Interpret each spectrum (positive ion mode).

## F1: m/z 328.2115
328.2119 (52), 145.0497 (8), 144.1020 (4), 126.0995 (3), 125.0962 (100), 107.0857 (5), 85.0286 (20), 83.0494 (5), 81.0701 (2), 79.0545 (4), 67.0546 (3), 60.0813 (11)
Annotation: Ion formula probably C17H30NO5+. Retention time: 2.9 min.
Assigned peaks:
- 60.0813: C3H10N+
- 83.0494: C5H7O+
- 85.0286: C4H5O2+
- 107.0857: C8H11+
- 125.0962: C8H13O+
- 145.0497: C6H9O4+
- 328.2119: precursor

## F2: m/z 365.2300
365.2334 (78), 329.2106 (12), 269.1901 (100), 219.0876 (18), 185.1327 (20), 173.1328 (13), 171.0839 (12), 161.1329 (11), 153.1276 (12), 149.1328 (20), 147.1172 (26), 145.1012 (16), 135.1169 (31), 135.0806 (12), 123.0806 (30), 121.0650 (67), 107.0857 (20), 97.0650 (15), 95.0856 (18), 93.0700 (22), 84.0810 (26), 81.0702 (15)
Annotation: Fragments with one fitting formula: 173.1328 C13H17+, 161.1329 C12H17+, 153.1276 C10H17O+, 149.1328 C11H17+, 147.1172 C11H15+, 145.1012 C11H13+, 135.1169 C10H15+, 135.0806 C9H11O+, 123.0806 C8H11O+, 121.0650 C8H9O+, 107.0857 C8H11+, 97.0650 C6H9O+, 95.0856 C7H11+, 93.0700 C7H9+, 84.0810 C5H10N+, 81.0702 C6H9+. Possible markers: 84.0810 (lysine or pipecolate immonium). Retention time: 3.0 min.

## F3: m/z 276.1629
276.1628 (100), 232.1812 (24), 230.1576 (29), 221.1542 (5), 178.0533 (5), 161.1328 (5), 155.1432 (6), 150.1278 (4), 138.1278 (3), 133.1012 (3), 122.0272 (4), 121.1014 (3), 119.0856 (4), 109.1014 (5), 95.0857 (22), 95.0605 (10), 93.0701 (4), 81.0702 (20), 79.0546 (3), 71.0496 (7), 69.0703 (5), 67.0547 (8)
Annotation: Mass differences fit CH2O2 to 230.1576. Fragments with one fitting formula: 155.1432 C10H19O+, 138.1278 C9H16N+, 109.1014 C8H13+, 95.0857 C7H11+, 81.0702 C6H9+, 71.0496 C4H7O+, 69.0703 C5H9+, 67.0547 C5H7+. Retention time: 3.0 min.

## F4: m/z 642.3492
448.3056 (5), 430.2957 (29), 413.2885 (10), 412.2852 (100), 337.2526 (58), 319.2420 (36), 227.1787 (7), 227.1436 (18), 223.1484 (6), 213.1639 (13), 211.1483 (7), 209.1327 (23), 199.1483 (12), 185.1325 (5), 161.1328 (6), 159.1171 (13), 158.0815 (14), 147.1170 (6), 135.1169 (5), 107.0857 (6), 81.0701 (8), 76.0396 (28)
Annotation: [M+H]+ of C32H51NO12; a weak lead is CC(CCC(=O)NCC(=O)O)C1CCC2C3C(O)CC4CC(OC5OC(C(=O)O)C(O)C(O)C5O)CCC4(C)C3CC(O)C12C or something close to it. Likely class: Steroids and steroid derivatives. Retention time: 3.0 min.
Assigned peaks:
- 76.0396: C2H6NO2+
- 81.0701: C6H9+
- 107.0857: C8H11+
- 135.1169: C10H15+
- 147.1170: C11H15+
- 158.0815: C7H12NO3+
- 159.1171: C12H15+
- 161.1328: C12H17+
- 185.1325: C14H17+
- 199.1483: C15H19+
- 209.1327: C16H17+
- 211.1483: C16H19+
- 213.1639: C16H21+
- 223.1484: C17H19+
- 227.1436: C16H19O+
- 319.2420: C24H31+
- 337.2526: C24H33O+
- 412.2852: C26H38NO3+
- 430.2957: C26H40NO4+
- 448.3056: C26H42NO5+
Candidates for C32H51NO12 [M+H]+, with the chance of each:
- 0.13 CC(CCC(=O)NCC(=O)O)C1CCC2C3C(O)CC4CC(OC5OC(C(=O)O)C(O)C(O)C5O)CCC4(C)C3CC(O)C12C
- 0.04 CC(CCC(=O)NCC(=O)O)C1CCC2C3CCC4CC(OC5OC(C(=O)O)C(O)C(O)C5O)CC(O)C4(C)C3CC(O)C12C
- 0.03 CC(CCC(=O)NCC(=O)O)C1CCC2C3C(O)CC4CC(O)CCC4(C)C3CC(OC3OC(C(=O)O)C(O)C(O)C3O)C12C (in silico)
- 0.80 other

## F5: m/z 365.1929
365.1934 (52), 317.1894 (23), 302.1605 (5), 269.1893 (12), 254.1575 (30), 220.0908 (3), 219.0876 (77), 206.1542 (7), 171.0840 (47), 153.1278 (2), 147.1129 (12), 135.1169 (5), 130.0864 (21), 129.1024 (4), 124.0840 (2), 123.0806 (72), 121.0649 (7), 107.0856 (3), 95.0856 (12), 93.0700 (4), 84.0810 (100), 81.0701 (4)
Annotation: Ion formula probably C16H33N2O3S2+. Retention time: 3.0 min.
Assigned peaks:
- 84.0810: C5H10N+
- 95.0856: C7H11+
- 121.0649: C8H9O+
- 123.0806: C8H11O+
- 130.0864: C6H12NO2+
- 135.1169: C10H15+
- 147.1129: C6H15N2O2+
- 171.0840: C9H15OS+
- 206.1542: C13H20NO+
- 219.0876: C10H19OS2+
- 254.1575: C14H24NOS+
- 302.1605: C15H28NOS2+
- 317.1894: C15H29N2O3S+
- 365.1934: precursor
Candidates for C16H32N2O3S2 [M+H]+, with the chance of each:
- 0.12 CSCCC(CCCCC(=O)NCCCCC(N)C(=O)O)SC (in silico)
- 0.88 other

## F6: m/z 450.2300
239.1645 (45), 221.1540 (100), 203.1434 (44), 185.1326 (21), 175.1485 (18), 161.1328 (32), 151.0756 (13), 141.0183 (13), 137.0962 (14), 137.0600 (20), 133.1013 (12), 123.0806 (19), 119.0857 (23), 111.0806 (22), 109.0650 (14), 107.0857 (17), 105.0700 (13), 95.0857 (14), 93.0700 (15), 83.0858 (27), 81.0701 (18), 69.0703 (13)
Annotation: Fragments with one fitting formula: 161.1328 C12H17+, 137.0962 C9H13O+, 133.1013 C10H13+, 123.0806 C8H11O+, 119.0857 C9H11+, 111.0806 C7H11O+, 109.0650 C7H9O+, 107.0857 C8H11+, 105.0700 C8H9+, 95.0857 C7H11+, 93.0700 C7H9+, 83.0858 C6H11+, 81.0701 C6H9+, 69.0703 C5H9+. Candidate ion formulas, none certain: C24H36NO5S+ (score 0.33, explains 100%). Retention time: 3.0 min.

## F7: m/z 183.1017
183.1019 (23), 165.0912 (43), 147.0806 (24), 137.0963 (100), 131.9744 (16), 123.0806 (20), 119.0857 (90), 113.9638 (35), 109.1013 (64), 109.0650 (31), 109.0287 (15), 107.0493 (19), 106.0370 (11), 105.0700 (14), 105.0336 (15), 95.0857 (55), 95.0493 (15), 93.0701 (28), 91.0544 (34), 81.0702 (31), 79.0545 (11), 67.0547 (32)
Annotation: C10H15O3+; most likely C10H14O3 as [M+H]+. No structure assigned. This scan alone may not settle the call. Retention time: 3.0 min.
Assigned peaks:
- 67.0547: C5H7+
- 79.0545: C6H7+
- 81.0702: C6H9+
- 91.0544: C7H7+
- 93.0701: C7H9+
- 95.0493: C6H7O+
- 95.0857: C7H11+
- 105.0336: C7H5O+
- 105.0700: C8H9+
- 107.0493: C7H7O+
- 109.0287: C6H5O2+
- 109.0650: C7H9O+
- 109.1013: C8H13+
- 119.0857: C9H11+
- 123.0806: C8H11O+
- 137.0963: C9H13O+
- 147.0806: C10H11O+
- 165.0912: C10H13O2+
- 183.1019: precursor

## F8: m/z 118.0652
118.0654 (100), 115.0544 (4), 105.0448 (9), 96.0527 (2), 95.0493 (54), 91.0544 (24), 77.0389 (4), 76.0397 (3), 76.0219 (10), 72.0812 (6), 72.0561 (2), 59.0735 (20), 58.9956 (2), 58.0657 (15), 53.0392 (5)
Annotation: The ion is C8H8N+. Retention time: 3.0 min.

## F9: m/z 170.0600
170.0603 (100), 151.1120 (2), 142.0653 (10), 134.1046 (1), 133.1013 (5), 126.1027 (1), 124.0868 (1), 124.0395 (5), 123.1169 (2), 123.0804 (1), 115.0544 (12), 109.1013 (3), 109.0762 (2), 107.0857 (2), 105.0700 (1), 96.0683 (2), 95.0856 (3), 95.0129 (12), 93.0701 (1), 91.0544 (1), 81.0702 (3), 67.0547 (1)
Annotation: The ion is C11H8NO+. This scan alone may not settle the call. Retention time: 3.0 min.

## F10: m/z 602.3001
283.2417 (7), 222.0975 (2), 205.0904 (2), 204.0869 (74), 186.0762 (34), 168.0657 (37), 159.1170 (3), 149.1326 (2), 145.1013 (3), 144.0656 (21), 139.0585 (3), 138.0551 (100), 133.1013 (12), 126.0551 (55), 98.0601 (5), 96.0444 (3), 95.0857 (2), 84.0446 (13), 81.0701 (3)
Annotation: Ion formula probably C29H48NO10S+. Retention time: 3.0 min.
Assigned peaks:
- 84.0446: C4H6NO+
- 98.0601: C5H8NO+
- 126.0551: C6H8NO2+
- 133.1013: C10H13+
- 138.0551: C7H8NO2+
- 144.0656: C6H10NO3+
- 168.0657: C8H10NO3+
- 186.0762: C8H12NO4+
- 204.0869: C8H14NO5+
- 283.2417: C21H31+

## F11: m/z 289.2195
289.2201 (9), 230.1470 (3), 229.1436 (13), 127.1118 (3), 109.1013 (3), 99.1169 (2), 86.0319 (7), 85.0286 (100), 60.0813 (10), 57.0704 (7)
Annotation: Ion formula probably C15H30NO4+. What was isolated is the M+1 isotope of that ion. Retention time: 3.0 min.

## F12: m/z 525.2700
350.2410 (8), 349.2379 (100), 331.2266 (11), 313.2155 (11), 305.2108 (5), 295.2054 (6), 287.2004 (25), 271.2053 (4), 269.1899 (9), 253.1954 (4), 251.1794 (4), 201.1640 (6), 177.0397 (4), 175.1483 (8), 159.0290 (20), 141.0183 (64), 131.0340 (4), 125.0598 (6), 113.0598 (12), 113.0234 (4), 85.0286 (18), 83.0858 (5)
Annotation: [M+H]+ of C27H40O10; a weak lead is CC12CC(=O)C3C(CCC4CC(O)CCC43C)C1CCC2C(=O)COC1OC(C(=O)O)C(O)C(O)C1O or something close to it. Likely class: Steroids and steroid derivatives. Retention time: 3.1 min.
Assigned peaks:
- 83.0858: C6H11+
- 85.0286: C4H5O2+
- 113.0234: C5H5O3+
- 113.0598: C6H9O2+
- 125.0598: C7H9O2+
- 131.0340: C5H7O4+
- 141.0183: C6H5O4+
- 159.0290: C6H7O5+
- 175.1483: C13H19+
- 177.0397: C6H9O6+
- 201.1640: C15H21+
- 251.1794: C19H23+
- 269.1899: C19H25O+
- 287.2004: C19H27O2+
- 295.2054: C21H27O+
- 305.2108: C19H29O3+
- 313.2155: C21H29O2+
- 331.2266: C21H31O3+
- 349.2379: C21H33O4+
Candidates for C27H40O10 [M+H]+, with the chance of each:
- 0.28 CC12CC(=O)C3C(CCC4CC(O)CCC43C)C1CCC2C(=O)COC1OC(C(=O)O)C(O)C(O)C1O
- 0.72 other

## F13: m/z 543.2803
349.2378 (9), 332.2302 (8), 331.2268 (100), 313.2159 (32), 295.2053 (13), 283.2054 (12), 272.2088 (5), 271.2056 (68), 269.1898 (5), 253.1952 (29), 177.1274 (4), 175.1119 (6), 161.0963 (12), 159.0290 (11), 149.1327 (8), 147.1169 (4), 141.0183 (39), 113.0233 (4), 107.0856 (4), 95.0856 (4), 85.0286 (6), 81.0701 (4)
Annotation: [M+H]+ of C27H42O11; a weak lead is Cortolone-3-glucuronide, CC12CC(OC3OC(C(=O)O)C(O)C(O)C3O)CCC1CCC1C2C(=O)CC2(C)C1CCC2(O)C(O)CO or something close to it. Likely class: Steroids and steroid derivatives. Retention time: 3.1 min.
Assigned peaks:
- 85.0286: C4H5O2+
- 95.0856: C7H11+
- 107.0856: C8H11+
- 141.0183: C6H5O4+
- 147.1169: C11H15+
- 149.1327: C11H17+
- 159.0290: C6H7O5+
- 161.0963: C11H13O+
- 175.1119: C12H15O+
- 253.1952: C19H25+
- 269.1898: C19H25O+
- 271.2056: C19H27O+
- 283.2054: C20H27O+
- 295.2053: C21H27O+
- 313.2159: C21H29O2+
- 331.2268: C21H31O3+
- 349.2378: C21H33O4+
Candidates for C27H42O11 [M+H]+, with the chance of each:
- 0.23 CC12CCC(OC3OC(C(=O)O)C(O)C(O)C3O)CC1CCC1C2C(=O)CC2(C)C1CCC2(O)C(O)CO
- 0.13 Cortolone-3-glucuronide, CC12CC(OC3OC(C(=O)O)C(O)C(O)C3O)CCC1CCC1C2C(=O)CC2(C)C1CCC2(O)C(O)CO
- 0.05 CC12CCC(O)CC1CCC1C2C(O)CC2(C)C1CCC2(O)C(=O)COC1OC(C(=O)O)C(O)C(O)C1O
- 0.59 other

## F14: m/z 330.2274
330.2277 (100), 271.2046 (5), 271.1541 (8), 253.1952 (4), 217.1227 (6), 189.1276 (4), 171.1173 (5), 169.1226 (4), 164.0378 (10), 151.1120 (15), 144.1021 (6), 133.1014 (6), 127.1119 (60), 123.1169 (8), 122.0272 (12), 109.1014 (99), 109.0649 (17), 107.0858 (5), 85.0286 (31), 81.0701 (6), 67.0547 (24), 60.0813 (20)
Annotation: A weak lead: CAR 10:1;O, C17H31NO5, [M+H]+. Retention time: 3.1 min.
Assigned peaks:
- 60.0813: C3H10N+
- 67.0547: C5H7+
- 81.0701: C6H9+
- 85.0286: C4H5O2+
- 107.0858: C8H11+
- 109.0649: C7H9O+
- 109.1014: C8H13+
- 123.1169: C9H15+
- 127.1119: C8H15O+
- 133.1014: C10H13+
- 144.1021: C7H14NO2+
- 151.1120: C10H15O+
- 169.1226: C10H17O2+
- 171.1173: C13H15+
- 217.1227: C14H17O2+
- 271.1541: C14H23O5+
- 330.2277: precursor

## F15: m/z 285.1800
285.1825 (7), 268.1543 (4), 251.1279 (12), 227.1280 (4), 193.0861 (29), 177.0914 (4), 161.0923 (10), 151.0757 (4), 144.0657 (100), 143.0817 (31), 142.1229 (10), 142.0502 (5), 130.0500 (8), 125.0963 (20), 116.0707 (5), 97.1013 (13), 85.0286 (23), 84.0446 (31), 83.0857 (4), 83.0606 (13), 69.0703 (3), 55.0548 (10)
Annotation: C14H25N2O4+; most likely C14H24N2O4 as [M+H]+. No structure assigned. Retention time: 3.1 min.
Assigned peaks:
- 55.0548: C4H7+
- 83.0606: C4H7N2+
- 84.0446: C4H6NO+
- 85.0286: C4H5O2+
- 97.1013: C7H13+
- 116.0707: C5H10NO2+
- 125.0963: C8H13O+
- 130.0500: C5H8NO3+
- 142.0502: C6H8NO3+
- 142.1229: C8H16NO+
- 143.0817: C6H11N2O2+
- 144.0657: C6H10NO3+
- 151.0757: C9H11O2+
- 161.0923: C6H13N2O3+
- 177.0914: C11H13O2+
- 193.0861: C11H13O3+
- 285.1825: precursor
Candidates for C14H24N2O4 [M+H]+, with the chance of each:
- 0.19 CCCCCC=CC(=O)NC(CCC(N)=O)C(=O)OC (in silico)
- 0.81 other

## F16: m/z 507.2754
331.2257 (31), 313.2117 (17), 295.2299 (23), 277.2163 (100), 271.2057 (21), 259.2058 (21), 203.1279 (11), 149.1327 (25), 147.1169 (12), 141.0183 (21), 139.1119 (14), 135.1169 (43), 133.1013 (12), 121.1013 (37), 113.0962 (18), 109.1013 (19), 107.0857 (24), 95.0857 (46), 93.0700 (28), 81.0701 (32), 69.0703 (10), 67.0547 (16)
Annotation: Ion formula probably C23H43N2O8S+. This scan alone may not settle the call. Retention time: 3.1 min.
Assigned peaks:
- 67.0547: C5H7+
- 69.0703: C5H9+
- 81.0701: C6H9+
- 93.0700: C7H9+
- 95.0857: C7H11+
- 107.0857: C8H11+
- 109.1013: C8H13+
- 113.0962: C7H13O+
- 121.1013: C9H13+
- 133.1013: C10H13+
- 135.1169: C10H15+
- 139.1119: C9H15O+
- 141.0183: C6H5O4+
- 147.1169: C11H15+
- 149.1327: C11H17+
- 203.1279: C10H19O4+
- 259.2058: C18H27O+
- 271.2057: C19H27O+
- 277.2163: C18H29O2+
- 295.2299: C21H29N+•
- 313.2117: C16H29N2O4+
- 331.2257: C21H31O3+

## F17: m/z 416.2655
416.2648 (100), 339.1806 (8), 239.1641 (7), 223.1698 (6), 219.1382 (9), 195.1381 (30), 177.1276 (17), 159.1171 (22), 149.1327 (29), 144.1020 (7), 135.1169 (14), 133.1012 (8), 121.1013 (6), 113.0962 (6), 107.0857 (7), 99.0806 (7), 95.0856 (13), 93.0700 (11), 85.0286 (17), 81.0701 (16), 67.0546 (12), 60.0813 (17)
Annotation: C21H38NO7+; most likely C21H37NO7 as [M+H]+. No structure assigned. This scan alone may not settle the call. Retention time: 3.1 min.
Assigned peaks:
- 60.0813: C3H10N+
- 67.0546: C5H7+
- 81.0701: C6H9+
- 85.0286: C4H5O2+
- 93.0700: C7H9+
- 95.0856: C7H11+
- 99.0806: C6H11O+
- 107.0857: C8H11+
- 113.0962: C7H13O+
- 121.1013: C9H13+
- 133.1012: C10H13+
- 135.1169: C10H15+
- 144.1020: C7H14NO2+
- 149.1327: C11H17+
- 159.1171: C12H15+
- 177.1276: C12H17O+
- 195.1381: C12H19O2+
- 219.1382: C14H19O2+
- 223.1698: C14H23O2+
- 239.1641: C14H23O3+
- 339.1806: C18H27O6+
- 416.2648: precursor

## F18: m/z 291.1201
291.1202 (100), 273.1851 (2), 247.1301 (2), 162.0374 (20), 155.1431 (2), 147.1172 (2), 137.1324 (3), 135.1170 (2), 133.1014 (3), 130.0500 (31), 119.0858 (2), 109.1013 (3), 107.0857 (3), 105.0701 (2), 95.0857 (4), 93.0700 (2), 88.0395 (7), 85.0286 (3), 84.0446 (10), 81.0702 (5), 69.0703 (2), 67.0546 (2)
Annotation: Ion formula probably C14H20NaO5+. This scan alone may not settle the call. Retention time: 3.1 min.

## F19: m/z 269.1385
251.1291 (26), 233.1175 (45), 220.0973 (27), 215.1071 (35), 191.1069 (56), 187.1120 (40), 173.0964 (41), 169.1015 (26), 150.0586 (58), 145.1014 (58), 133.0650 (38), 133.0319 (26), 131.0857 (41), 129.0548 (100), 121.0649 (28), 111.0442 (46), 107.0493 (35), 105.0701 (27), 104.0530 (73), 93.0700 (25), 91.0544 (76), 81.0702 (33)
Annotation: C14H21O5+; most likely C14H20O5 as [M+H]+. No structure assigned. Retention time: 3.2 min.
Assigned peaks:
- 81.0702: C6H9+
- 91.0544: C7H7+
- 93.0700: C7H9+
- 105.0701: C8H9+
- 107.0493: C7H7O+
- 111.0442: C6H7O2+
- 121.0649: C8H9O+
- 129.0548: C6H9O3+
- 131.0857: C10H11+
- 133.0650: C9H9O+
- 145.1014: C11H13+
- 169.1015: C13H13+
- 173.0964: C12H13O+
- 187.1120: C13H15O+
- 191.1069: C12H15O2+
- 215.1071: C14H15O2+
- 233.1175: C14H17O3+
- 251.1291: C14H19O4+

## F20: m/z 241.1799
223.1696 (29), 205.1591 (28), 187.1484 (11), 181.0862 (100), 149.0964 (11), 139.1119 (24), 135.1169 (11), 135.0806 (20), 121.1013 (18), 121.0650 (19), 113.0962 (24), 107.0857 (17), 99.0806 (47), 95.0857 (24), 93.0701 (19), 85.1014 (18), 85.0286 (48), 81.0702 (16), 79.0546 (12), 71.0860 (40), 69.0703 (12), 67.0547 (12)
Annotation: The ion is C14H25O3+. Retention time: 3.2 min.
Assigned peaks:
- 67.0547: C5H7+
- 69.0703: C5H9+
- 71.0860: C5H11+
- 79.0546: C6H7+
- 81.0702: C6H9+
- 85.0286: C4H5O2+
- 85.1014: C6H13+
- 93.0701: C7H9+
- 95.0857: C7H11+
- 99.0806: C6H11O+
- 107.0857: C8H11+
- 113.0962: C7H13O+
- 121.0650: C8H9O+
- 121.1013: C9H13+
- 135.1169: C10H15+
- 139.1119: C9H15O+
- 187.1484: C14H19+
- 205.1591: C14H21O+
- 223.1696: C14H23O2+

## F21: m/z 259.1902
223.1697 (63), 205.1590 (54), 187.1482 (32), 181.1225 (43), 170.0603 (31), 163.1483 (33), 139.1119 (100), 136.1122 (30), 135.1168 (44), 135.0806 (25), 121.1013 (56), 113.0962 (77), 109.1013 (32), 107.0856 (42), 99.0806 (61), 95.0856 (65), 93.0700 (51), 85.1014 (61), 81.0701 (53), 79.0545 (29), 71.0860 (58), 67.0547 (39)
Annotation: A weak lead: FA 14:1;O2, C14H26O4, [M+H]+. Retention time: 3.2 min.
Assigned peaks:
- 67.0547: C5H7+
- 71.0860: C5H11+
- 79.0545: C6H7+
- 81.0701: C6H9+
- 85.1014: C6H13+
- 93.0700: C7H9+
- 95.0856: C7H11+
- 99.0806: C6H11O+
- 107.0856: C8H11+
- 109.1013: C8H13+
- 113.0962: C7H13O+
- 121.1013: C9H13+
- 135.0806: C9H11O+
- 135.1168: C10H15+
- 139.1119: C9H15O+
- 163.1483: C12H19+
- 181.1225: C11H17O2+
- 187.1482: C14H19+
- 205.1590: C14H21O+
- 223.1697: C14H23O2+

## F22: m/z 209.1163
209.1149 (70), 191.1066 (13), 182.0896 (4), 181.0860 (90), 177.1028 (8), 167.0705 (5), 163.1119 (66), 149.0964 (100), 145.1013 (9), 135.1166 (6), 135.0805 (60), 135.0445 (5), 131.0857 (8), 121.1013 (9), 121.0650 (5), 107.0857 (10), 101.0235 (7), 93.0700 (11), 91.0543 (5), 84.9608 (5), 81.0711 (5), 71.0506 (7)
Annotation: Mass differences fit H2O to 191.1066, C2H4 to 181.0860, CH2O2 to 163.1119, C2H4O2 to 149.0964. Fragments with one fitting formula: 163.1119 C11H15O+, 149.0964 C10H13O+, 145.1013 C11H13+, 135.1166 C10H15+, 135.0805 C9H11O+, 131.0857 C10H11+, 121.1013 C9H13+, 121.0650 C8H9O+, 107.0857 C8H11+, 101.0235 C4H5O3+, 93.0700 C7H9+, 91.0543 C7H7+. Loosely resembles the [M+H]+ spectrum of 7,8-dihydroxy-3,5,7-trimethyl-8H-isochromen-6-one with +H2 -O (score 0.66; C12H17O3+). Retention time: 3.2 min.

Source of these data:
Source: Homo sapiens
Acquired on: Q Exactive
Extract: methanol
Material: urine
Method: C18 positive ESI, Q Exactive
Clinical group: healthy
Data set: Amerindians UrbanizationGradient
Repository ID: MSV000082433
